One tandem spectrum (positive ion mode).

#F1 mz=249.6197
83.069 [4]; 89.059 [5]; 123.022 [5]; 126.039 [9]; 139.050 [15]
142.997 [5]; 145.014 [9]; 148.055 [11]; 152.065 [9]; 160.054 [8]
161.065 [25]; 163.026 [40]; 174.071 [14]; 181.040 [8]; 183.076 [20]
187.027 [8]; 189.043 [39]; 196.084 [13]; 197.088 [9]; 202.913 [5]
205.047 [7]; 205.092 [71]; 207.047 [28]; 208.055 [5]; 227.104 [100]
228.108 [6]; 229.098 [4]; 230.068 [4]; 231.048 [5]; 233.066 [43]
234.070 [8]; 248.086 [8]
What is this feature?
Unknown. tR 2.8 min.

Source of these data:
Organism or sample type: Homo sapiens
Instrument: maXis
Preparation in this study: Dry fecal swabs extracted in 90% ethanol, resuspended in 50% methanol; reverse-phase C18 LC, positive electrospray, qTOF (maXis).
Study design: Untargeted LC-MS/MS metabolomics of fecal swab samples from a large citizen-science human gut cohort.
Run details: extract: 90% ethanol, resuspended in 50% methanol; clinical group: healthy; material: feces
Data set: AmericanGut3K dataset
Keywords: Fecal
